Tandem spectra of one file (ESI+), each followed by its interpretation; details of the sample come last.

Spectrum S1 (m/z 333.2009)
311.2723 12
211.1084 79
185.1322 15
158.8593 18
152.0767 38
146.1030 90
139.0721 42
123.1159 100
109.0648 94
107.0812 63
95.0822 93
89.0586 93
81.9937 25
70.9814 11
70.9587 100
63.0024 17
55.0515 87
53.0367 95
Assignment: Small ions: 123.1159 C9H15+, 109.0648 C7H9O+, 89.0586 C4H9O2+. No confident formula. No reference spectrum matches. Retention time: 29.3 min.

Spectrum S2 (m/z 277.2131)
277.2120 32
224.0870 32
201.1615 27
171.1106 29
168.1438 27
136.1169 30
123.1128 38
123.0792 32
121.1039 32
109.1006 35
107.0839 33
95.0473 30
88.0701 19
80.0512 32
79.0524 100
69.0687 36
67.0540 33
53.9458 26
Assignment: Likely formula C18H28O2 ([M+H]+, ion C18H29O2+). Much of the strong signal is not assigned to this ion. Retention time: 29.6 min.

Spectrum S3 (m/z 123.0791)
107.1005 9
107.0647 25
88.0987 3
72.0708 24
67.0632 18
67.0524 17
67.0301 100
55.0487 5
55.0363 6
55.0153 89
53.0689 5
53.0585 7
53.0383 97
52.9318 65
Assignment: Likely formula C8H10O ([M+H]+, ion C8H11O+). Much of the strong signal is not assigned to this ion. Retention time: 32.3 min.

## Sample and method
Organism or sample type: Brachypodium distachyon
MS platform: 6520 Quadrupole Time-of-Flight LC/MS
Study design: Brachypodium distachyon was grown semihydroponically with or without Pseudomonas fluorescens SBW25 and with or without iron in the watering solution. The growth solution (exometabolome) was analysed to see how iron deprivation and the bacterium change exuded metabolites such as phytosiderophores.
Preparation in this study: Nutrient solution centrifuged, 1.6 mL dried and redissolved in 100 uL water; 20 uL injected on C18 (Hypersil Gold AQ) column, water/acetonitrile formic acid gradient, Agilent 6520 qTOF, positive mode, m/z 100-1500.
Material: plant growth solution
Strain: Bd21 and SBW25
Project: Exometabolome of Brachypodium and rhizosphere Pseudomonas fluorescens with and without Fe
